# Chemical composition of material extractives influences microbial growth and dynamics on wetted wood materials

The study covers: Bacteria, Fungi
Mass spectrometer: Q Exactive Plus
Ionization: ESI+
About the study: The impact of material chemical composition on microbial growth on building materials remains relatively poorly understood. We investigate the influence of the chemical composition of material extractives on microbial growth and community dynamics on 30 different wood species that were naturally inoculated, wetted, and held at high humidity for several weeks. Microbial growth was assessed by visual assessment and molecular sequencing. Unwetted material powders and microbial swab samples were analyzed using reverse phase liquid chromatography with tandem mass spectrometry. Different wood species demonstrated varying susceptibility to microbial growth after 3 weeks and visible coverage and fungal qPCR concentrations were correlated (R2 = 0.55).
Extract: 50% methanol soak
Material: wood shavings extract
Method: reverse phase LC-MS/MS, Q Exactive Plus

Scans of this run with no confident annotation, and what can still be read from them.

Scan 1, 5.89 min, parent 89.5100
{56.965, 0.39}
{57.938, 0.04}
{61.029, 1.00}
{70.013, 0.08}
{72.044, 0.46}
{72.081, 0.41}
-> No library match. No confident formula.

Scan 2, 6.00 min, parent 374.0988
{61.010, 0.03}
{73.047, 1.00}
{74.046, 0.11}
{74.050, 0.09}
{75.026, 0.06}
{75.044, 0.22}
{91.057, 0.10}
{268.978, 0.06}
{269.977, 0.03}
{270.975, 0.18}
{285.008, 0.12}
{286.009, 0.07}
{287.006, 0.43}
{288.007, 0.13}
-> Reads as metal adduct ion.

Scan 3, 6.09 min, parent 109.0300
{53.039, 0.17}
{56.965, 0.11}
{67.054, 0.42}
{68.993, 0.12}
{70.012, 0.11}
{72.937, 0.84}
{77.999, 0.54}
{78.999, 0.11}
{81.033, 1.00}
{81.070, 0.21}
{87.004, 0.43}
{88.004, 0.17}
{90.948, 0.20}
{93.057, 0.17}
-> Ion formula probably C6H5O2+. Some main peaks are unassigned, so the spectrum may be mixed.

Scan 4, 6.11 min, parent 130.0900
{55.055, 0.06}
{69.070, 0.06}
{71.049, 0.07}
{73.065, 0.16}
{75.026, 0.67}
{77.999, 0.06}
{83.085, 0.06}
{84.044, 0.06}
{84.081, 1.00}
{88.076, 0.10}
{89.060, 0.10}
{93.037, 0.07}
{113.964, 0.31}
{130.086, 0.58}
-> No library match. No confident formula.

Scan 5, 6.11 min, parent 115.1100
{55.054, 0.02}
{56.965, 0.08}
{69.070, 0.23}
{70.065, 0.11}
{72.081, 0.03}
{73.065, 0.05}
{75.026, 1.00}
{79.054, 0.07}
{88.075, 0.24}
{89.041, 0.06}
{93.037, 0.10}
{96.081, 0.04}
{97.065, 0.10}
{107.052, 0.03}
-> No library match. No confident formula. Fragments with one fitting formula: 70.065 C4H8N+, 69.070 C5H9+.

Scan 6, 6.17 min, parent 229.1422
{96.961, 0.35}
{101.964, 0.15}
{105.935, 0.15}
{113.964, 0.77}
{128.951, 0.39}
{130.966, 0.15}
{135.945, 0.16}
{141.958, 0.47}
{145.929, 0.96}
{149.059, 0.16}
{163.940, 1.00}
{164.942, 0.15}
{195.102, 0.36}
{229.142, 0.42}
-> Reads as inorganic or metal-containing ion. A better scan would help confirm this.

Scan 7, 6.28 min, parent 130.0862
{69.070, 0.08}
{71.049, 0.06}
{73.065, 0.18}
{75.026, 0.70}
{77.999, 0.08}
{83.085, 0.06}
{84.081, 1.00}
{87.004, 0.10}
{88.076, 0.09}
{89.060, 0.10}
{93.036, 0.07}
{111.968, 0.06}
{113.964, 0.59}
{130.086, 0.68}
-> Ion C6H12NO2+, likely [M+H]+ of C6H11NO2; structure open.

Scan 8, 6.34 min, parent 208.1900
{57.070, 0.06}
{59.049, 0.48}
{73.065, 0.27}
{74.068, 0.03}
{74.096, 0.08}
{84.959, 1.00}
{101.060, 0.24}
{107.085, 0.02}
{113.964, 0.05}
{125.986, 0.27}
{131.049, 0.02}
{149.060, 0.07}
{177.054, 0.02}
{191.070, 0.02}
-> Ion formula probably C10H26NO3+. This ion alone may not settle the call. Some main peaks are unassigned, so the spectrum may be mixed.

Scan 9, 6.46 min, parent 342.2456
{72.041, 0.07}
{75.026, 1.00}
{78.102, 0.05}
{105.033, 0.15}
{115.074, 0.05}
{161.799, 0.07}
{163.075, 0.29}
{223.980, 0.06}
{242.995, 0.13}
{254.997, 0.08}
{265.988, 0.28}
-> Ion formula probably C19H36NO2S+.
Peak assignments: 163.075 = C10H11O2+ | 105.033 = C7H5O+ | 75.026 = C3H7S+

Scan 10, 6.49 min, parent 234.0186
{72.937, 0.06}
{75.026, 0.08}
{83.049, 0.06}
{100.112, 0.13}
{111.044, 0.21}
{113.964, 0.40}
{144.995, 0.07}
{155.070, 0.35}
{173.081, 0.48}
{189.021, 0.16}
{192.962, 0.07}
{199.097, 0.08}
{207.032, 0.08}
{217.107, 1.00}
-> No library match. No confident formula.

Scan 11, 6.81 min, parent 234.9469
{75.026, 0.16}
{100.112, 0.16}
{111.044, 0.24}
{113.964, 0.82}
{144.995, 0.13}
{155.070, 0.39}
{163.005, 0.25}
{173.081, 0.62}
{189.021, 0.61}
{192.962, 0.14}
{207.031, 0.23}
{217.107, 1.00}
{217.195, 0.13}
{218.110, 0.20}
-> Probably not a sample metabolite as such: iron adduct ion, FeC4H7N2O4S+.

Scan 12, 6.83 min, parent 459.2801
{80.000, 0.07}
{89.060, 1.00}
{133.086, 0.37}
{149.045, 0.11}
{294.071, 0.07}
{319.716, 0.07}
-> Likely decaethylene glycol, OCCOCCOCCOCCOCCOCCOCCOCCOCCOCCO (C20H42O11, [M+H]+).
Peak assignments: 149.045 = C5H9O5+ | 133.086 = C6H13O3+ | 89.060 = C4H9O2+
Candidates for C20H42O11 [M+H]+, with the chance of each: decaethylene glycol, OCCOCCOCCOCCOCCOCCOCCOCCOCCOCCO 0.84 | not listed 0.16

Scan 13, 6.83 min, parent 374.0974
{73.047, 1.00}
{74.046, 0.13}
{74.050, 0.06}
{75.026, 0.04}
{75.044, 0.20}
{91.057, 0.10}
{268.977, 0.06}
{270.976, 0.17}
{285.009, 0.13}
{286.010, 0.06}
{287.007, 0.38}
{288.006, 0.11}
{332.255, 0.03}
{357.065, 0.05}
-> Reads as metal adduct ion.

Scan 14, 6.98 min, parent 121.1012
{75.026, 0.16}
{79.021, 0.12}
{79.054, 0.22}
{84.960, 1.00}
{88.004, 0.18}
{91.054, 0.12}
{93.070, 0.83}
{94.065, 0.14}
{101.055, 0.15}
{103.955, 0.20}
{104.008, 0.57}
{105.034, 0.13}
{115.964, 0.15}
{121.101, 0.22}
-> Ion formula probably C9H13+. Some main peaks are unassigned, so the spectrum may be mixed.

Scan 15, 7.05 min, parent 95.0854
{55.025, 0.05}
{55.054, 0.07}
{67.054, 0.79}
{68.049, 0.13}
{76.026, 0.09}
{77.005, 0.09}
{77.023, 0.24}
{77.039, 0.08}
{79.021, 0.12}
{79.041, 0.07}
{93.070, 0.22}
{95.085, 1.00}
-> Composition C7H11+; not identified further.

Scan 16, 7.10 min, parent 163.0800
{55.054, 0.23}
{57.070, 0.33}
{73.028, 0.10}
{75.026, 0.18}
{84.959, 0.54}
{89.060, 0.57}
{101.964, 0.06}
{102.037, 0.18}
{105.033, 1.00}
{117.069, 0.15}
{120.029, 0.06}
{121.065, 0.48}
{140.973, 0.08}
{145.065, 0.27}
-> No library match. No confident formula. Fragments with one fitting formula: 89.060 C4H9O2+, 73.028 C3H5O2+, 57.070 C4H9+, 55.054 C4H7+.

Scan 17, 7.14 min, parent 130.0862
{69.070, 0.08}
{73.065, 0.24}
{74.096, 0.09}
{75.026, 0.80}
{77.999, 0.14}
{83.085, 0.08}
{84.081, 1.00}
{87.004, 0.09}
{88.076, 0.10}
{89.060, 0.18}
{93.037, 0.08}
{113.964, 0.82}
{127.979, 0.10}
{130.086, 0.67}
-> Ion C6H12NO2+, likely [M+H]+ of C6H11NO2; structure open.

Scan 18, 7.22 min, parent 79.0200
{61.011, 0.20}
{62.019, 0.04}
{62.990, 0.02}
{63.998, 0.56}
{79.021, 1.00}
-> Composition C2H7OS+; not identified further.
Peak assignments: 79.021 = precursor | 62.990 = CH3OS+ (loss of CH4) | 61.011 = C2H5S+ (loss of H2O)
Candidates for C2H6OS [M+H]+, with the chance of each: Dimethyl sulfoxide, C[S+](C)[O-] 0.15 | 2-Mercaptoethanol, OCCS 0.07 | methylsulfanyloxymethane, COSC 0.04 | C=S(C)O 0.04 | 1-sulfanylethanol, CC(O)S 0.04 | not listed 0.66

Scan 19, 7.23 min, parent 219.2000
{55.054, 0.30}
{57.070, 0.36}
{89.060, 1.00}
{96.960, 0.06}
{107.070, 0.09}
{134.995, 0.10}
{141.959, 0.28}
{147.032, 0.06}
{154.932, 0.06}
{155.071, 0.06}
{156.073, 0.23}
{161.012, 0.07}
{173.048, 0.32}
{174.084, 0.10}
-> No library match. No confident formula.

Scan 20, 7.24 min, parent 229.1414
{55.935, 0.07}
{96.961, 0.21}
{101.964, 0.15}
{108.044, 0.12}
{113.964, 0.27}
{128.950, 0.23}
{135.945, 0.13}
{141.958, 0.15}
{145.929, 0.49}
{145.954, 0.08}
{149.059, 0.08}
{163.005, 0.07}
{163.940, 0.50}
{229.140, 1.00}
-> Reads as inorganic or metal-containing ion. A better scan would help confirm this.

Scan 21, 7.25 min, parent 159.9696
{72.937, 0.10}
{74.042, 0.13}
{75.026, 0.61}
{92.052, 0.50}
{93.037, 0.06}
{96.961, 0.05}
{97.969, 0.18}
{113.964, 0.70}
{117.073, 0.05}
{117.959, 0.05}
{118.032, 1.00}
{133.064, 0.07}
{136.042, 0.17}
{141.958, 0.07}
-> Reads as inorganic or metal-containing ion.

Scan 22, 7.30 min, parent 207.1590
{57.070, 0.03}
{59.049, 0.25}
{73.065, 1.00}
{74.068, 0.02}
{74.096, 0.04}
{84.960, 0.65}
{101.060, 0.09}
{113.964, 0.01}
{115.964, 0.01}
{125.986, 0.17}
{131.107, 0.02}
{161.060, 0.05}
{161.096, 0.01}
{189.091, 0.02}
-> Ion C10H23O4+, likely [M+H]+ of C10H22O4; structure open. A better scan would help confirm this.
Peak assignments: 101.060 = C5H9O2+ | 73.065 = C4H9O+ | 59.049 = C3H7O+
Candidates for C10H22O4 [M+H]+, with the chance of each: COCC(C)OCC(C)OCC(C)O 0.39 | 2-[2-(2-methoxypropoxy)propoxy]propan-1-ol, COC(C)COC(C)COC(C)CO 0.09 | 2-[1-(1-methoxypropan-2-yloxy)propan-2-yloxy]propan-1-ol, COCC(C)OCC(C)OC(C)CO 0.03 | 1-[1-(2-methoxypropoxy)propan-2-yloxy]propan-2-ol, COC(C)COCC(C)OCC(C)O 0.03 | not listed 0.46

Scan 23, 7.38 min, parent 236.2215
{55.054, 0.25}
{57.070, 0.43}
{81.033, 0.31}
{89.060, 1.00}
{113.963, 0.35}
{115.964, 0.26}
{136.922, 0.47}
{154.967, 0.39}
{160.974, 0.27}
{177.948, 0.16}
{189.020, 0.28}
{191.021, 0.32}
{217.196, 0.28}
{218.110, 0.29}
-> Ion formula probably C12H30NO3+. The call may need more than this one scan. Some main peaks are unassigned, so the spectrum may be mixed.

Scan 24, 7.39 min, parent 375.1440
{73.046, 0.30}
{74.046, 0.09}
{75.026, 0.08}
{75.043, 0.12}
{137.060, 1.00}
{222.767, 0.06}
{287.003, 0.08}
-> Ion formula probably C20H23O7+.
Peak assignments: 137.060 = C8H9O2+ | 75.043 = C3H7O2+
Candidates for C20H22O7 [M+H]+, with the chance of each: Hydroxymatairesinol, COc1cc(CC2C(=O)OCC2C(O)c2ccc(O)c(OC)c2)ccc1O 0.14 | Nortrachelogenin, COc1cc(CC2COC(=O)C2(O)Cc2ccc(O)c(OC)c2)ccc1O 0.08 | not listed 0.78

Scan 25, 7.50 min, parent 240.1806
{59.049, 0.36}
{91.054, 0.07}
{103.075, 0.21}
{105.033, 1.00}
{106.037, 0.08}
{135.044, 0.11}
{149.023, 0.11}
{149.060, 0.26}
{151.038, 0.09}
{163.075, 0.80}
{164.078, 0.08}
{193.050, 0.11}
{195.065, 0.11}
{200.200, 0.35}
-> Ion formula probably C10H26NO5+. The call may need more than this one scan. Some main peaks are unassigned, so the spectrum may be mixed.

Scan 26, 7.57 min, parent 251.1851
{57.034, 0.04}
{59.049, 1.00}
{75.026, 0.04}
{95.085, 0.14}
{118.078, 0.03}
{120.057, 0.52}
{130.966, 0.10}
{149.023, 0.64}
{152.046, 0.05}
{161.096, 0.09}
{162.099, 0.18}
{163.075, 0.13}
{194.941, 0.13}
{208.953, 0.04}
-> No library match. No confident formula. Fragments with one fitting formula: 59.049 C3H7O+.

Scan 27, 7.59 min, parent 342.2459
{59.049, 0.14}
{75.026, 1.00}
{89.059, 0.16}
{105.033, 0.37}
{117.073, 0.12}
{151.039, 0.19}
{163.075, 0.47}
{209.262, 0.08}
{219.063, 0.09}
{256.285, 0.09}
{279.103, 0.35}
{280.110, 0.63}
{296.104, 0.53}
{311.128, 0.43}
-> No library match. No confident formula. Fragments with one fitting formula: 89.059 C4H9O2+, 59.049 C3H7O+.

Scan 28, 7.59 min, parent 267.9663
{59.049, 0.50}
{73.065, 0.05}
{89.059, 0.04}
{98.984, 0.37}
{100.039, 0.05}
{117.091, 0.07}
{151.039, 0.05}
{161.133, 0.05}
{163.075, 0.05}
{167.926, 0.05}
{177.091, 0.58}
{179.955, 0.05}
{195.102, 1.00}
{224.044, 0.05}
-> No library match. No confident formula. Fragments with one fitting formula: 59.049 C3H7O+.

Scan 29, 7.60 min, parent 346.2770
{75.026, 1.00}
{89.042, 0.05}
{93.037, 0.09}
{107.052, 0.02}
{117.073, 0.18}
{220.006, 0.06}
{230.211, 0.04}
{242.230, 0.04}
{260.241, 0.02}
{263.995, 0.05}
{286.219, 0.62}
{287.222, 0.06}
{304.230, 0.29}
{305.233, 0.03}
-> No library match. Candidate ion formulas, none certain: C19H40NO2S+ (score 0.18, explains 73%). Mass differences fit C3H6 to 304.230.
